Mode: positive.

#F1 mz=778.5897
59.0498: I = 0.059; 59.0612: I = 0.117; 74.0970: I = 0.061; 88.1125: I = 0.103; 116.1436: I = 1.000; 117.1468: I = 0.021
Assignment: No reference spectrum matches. No formula scored well. Low-mass fragments fit 116.1436 C7H18N+, 88.1125 C5H14N+, 74.0970 C4H12N+, 59.0612 C2H7N2+, 59.0498 C3H7O+. RT = 954 s

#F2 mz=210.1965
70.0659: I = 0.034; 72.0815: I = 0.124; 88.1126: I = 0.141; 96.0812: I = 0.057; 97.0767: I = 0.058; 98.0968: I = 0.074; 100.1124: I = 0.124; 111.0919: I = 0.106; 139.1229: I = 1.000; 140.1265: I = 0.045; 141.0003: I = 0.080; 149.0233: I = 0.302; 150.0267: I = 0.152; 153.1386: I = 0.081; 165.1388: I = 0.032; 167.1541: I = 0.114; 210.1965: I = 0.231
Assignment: Tentative composition C12H24N3+. Estimated probability 0.57. RT = 1040 s.
Assigned peaks: 72.0815: C4H10N+; 88.1126: C5H14N+; 96.0812: C6H10N+; 97.0767: C5H9N2+; 98.0968: C6H12N+; 100.1124: C6H14N+; 111.0919: C6H11N2+ (loss of C6H13N); 139.1229: C8H15N2+ (loss of C4H9N); 153.1386: C9H17N2+ (loss of C3H7N); 167.1541: C10H19N2+ (loss of C2H5N); 210.1965: precursor

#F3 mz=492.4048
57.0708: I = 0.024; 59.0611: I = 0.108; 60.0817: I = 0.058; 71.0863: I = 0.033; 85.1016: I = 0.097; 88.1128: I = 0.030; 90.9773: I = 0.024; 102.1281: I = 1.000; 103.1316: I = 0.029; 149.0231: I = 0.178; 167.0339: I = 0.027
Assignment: Tentative composition C30H54NO4+. Estimated probability 0.81. RT = 1018 s.
Assigned peaks: 85.1016: C6H13+; 149.0231: C8H5O3+

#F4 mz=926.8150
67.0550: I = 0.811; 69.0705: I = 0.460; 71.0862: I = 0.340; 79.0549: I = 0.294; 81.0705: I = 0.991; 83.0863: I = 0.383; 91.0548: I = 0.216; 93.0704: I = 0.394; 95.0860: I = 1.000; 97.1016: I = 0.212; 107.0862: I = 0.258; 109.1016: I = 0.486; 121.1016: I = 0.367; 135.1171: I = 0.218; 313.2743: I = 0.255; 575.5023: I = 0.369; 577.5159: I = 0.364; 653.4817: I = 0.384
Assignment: Tentative composition C59H108NO6+. RT = 870 s.
Assigned peaks: 67.0550: C5H7+; 69.0705: C5H9+; 71.0862: C5H11+; 79.0549: C6H7+; 81.0705: C6H9+; 83.0863: C6H11+; 91.0548: C7H7+; 93.0704: C7H9+; 95.0860: C7H11+; 97.1016: C7H13+; 107.0862: C8H11+; 109.1016: C8H13+; 121.1016: C9H13+; 135.1171: C10H15+; 313.2743: C19H37O3+; 575.5023: C37H67O4+

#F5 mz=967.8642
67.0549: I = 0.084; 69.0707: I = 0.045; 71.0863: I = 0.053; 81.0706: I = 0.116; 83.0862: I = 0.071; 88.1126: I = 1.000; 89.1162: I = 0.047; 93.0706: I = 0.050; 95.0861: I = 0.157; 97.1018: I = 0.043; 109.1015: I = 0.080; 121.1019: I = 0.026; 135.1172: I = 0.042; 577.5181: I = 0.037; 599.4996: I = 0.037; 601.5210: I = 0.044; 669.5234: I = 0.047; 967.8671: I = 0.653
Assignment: Ion formula C61H116NaO6+; adduct and structure open. Another ion of the same compound would help confirm this. Some main peaks are unassigned, so the spectrum may be mixed. RT = 852 s

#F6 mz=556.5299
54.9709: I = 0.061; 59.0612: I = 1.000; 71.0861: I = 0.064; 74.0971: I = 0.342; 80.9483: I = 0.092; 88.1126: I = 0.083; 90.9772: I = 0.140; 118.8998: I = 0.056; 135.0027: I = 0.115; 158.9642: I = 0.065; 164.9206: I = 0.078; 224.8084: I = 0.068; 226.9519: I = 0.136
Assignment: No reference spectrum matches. No formula scored well. Low-mass fragments fit 88.1126 C5H14N+, 74.0971 C4H12N+, 71.0861 C5H11+, 59.0612 C2H7N2+. RT = 1037 s

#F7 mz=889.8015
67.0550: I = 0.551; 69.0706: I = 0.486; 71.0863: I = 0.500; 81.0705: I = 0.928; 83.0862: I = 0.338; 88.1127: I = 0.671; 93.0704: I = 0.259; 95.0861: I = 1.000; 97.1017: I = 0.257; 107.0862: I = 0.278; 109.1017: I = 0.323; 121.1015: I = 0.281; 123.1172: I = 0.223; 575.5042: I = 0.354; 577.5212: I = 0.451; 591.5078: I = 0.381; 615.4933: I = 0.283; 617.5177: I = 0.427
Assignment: Tentative composition C55H105N2O6+. Another ion of the same compound would help confirm this. Estimated probability 0.68. RT = 868 s.
Assigned peaks: 67.0550: C5H7+; 69.0706: C5H9+; 71.0863: C5H11+; 81.0705: C6H9+; 83.0862: C6H11+; 88.1127: C5H14N+; 93.0704: C7H9+; 95.0861: C7H11+; 97.1017: C7H13+; 107.0862: C8H11+; 109.1017: C8H13+; 121.1015: C9H13+; 123.1172: C9H15+; 577.5212: C37H69O4+; 591.5078: C36H67N2O4+; 617.5177: C39H69O5+

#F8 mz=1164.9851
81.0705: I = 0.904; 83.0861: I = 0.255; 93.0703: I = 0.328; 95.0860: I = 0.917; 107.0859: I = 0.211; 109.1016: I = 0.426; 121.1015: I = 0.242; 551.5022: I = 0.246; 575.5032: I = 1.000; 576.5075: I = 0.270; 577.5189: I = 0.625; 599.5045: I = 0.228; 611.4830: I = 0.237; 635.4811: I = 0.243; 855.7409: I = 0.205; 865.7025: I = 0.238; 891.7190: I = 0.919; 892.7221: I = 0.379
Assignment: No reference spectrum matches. No formula scored well. Low-mass fragments fit 121.1015 C9H13+, 109.1016 C8H13+, 107.0859 C8H11+, 95.0860 C7H11+, 93.0703 C7H9+, 83.0861 C6H11+, 81.0705 C6H9+. RT = 832 s

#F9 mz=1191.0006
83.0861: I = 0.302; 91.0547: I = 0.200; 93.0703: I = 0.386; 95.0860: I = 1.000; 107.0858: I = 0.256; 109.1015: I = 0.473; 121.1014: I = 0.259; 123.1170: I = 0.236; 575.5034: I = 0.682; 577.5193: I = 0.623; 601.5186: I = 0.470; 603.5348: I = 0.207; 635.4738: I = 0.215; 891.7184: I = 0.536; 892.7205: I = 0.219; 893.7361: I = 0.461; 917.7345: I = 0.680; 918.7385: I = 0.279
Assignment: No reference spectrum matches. No formula scored well. Low-mass fragments fit 123.1170 C9H15+, 121.1014 C9H13+, 109.1015 C8H13+, 107.0858 C8H11+, 95.0860 C7H11+, 93.0703 C7H9+, 91.0547 C7H7+, 83.0861 C6H11+. Often a marker: 91.0547 (benzyl or tropylium); isomers are possible. RT = 832 s

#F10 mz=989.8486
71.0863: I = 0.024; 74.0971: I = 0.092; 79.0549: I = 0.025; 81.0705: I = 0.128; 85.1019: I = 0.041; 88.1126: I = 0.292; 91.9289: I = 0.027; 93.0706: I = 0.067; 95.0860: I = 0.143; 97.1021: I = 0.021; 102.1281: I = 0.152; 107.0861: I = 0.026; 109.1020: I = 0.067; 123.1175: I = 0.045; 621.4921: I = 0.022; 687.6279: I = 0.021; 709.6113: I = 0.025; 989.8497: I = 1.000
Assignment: Ion formula C63H114NaO6+; adduct and structure open. RT = 829 s

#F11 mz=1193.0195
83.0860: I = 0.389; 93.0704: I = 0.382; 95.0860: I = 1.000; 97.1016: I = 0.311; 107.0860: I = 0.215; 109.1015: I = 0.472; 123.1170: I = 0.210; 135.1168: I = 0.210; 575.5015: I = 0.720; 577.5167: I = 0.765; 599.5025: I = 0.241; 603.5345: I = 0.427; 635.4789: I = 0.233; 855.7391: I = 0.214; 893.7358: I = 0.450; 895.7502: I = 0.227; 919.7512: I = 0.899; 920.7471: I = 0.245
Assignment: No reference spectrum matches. No formula scored well. Low-mass fragments fit 135.1168 C10H15+, 123.1170 C9H15+, 109.1015 C8H13+, 107.0860 C8H11+, 97.1016 C7H13+, 95.0860 C7H11+, 93.0704 C7H9+, 83.0860 C6H11+. RT = 845 s

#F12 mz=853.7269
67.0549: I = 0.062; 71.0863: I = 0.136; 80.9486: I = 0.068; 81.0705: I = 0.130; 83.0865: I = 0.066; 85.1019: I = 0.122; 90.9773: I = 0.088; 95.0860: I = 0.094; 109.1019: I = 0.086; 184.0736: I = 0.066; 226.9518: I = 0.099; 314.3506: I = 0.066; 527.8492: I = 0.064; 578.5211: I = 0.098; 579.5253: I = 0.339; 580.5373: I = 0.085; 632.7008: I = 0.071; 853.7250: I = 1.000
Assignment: Ion formula C53H98NaO6+; adduct and structure open. Another ion of the same compound would help confirm this. RT = 981 s

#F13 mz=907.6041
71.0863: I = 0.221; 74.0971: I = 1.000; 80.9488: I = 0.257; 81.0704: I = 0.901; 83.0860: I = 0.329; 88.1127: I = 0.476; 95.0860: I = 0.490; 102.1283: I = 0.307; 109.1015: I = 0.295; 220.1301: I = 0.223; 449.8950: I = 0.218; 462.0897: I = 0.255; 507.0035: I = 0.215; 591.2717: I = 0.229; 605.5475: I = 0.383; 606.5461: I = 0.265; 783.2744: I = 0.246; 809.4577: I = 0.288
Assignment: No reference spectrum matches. No formula scored well. Low-mass fragments fit 109.1015 C8H13+, 102.1283 C6H16N+, 95.0860 C7H11+, 88.1127 C5H14N+, 83.0860 C6H11+, 81.0704 C6H9+, 74.0971 C4H12N+, 71.0863 C5H11+. RT = 966 s

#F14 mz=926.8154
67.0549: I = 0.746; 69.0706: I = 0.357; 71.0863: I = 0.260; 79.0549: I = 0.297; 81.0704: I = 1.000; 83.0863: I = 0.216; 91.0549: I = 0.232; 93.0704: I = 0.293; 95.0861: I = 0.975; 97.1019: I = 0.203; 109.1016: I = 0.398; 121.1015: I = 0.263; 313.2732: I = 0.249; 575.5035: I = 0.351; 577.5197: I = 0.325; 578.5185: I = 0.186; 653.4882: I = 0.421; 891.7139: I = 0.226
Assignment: Tentative composition C59H108NO6+. RT = 933 s.
Assigned peaks: 67.0549: C5H7+; 69.0706: C5H9+; 71.0863: C5H11+; 79.0549: C6H7+; 81.0704: C6H9+; 83.0863: C6H11+; 91.0549: C7H7+; 93.0704: C7H9+; 95.0861: C7H11+; 97.1019: C7H13+; 109.1016: C8H13+; 121.1015: C9H13+; 313.2732: C19H37O3+; 575.5035: C37H67O4+; 577.5197: C37H69O4+; 578.5185: C36H68NO4+

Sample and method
Organism or sample type: Homo sapiens
Material: plasma
Extract: chloroform/methanol (2:1)
Project: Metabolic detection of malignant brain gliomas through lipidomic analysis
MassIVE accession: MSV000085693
